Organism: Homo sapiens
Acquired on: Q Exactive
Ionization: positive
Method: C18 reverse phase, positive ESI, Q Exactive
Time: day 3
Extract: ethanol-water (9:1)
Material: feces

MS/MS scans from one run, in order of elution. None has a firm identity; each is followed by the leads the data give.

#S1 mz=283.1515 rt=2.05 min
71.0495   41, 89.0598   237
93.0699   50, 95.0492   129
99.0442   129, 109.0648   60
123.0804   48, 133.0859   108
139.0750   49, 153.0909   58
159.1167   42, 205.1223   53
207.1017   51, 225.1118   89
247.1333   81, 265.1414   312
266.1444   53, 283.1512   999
Ion C13H24NaO5+, likely [M+Na]+ of C13H24O5; structure open. A better scan would help confirm this. Estimated probability 0.75.
Annotated peaks: 283.1512 C13H24NaO5+ (precursor) | 265.1414 C13H22NaO4+ loss of H2O | 205.1223 C13H17O2+ loss of H7NaO3 | 159.1167 C12H15+ | 153.0909 C9H13O2+ | 139.0750 C8H11O2+ | 133.0859 C6H13O3+ | 123.0804 C8H11O+ | 109.0648 C7H9O+ | 99.0442 C5H7O2+ | 95.0492 C6H7O+ | 93.0699 C7H9+ | 89.0598 C4H9O2+ | 71.0495 C4H7O+

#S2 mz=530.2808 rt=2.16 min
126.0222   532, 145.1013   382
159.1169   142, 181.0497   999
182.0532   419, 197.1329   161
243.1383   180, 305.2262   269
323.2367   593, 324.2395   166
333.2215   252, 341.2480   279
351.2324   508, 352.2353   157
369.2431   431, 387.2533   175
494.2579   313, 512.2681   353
Ion C26H44NO8S+, likely [M+H]+ of C26H43NO8S; structure open. A better scan would help confirm this. Estimated probability 0.75.
Annotated peaks: 512.2681 C26H42NO7S+ loss of H2O | 494.2579 C26H40NO6S+ loss of 2 H2O | 387.2533 C24H35O4+ | 369.2431 C24H33O3+ | 351.2324 C24H31O2+ | 341.2480 C23H33O2+ | 333.2215 C24H29O+ | 323.2367 C23H31O+ | 305.2262 C23H29+ | 243.1383 C16H19O2+ | 197.1329 C15H17+ | 181.0497 C9H9O4+ | 159.1169 C12H15+ | 145.1013 C11H13+ | 126.0222 C2H8NO3S+

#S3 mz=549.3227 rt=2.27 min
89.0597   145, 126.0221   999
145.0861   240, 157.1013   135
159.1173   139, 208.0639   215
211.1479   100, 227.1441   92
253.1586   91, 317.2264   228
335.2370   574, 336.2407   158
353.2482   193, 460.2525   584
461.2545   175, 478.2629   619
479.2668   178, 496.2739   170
Tentative composition C26H49N2O8S+. This ion alone may not settle the call. Estimated probability 0.58.
Annotated peaks: 496.2739 C26H42NO6S+ loss of 2 H2O + NH3 | 478.2629 C26H40NO5S+ loss of H9NO3 | 460.2525 C26H38NO4S+ loss of H11NO4 | 317.2264 C16H33N2O2S+ | 227.1441 C16H19O+ | 211.1479 C16H19+ | 208.0639 C7H14NO4S+ | 159.1173 C12H15+ | 157.1013 C12H13+ | 145.0861 C7H13O3+ | 126.0221 C2H8NO3S+ | 89.0597 C4H9O2+
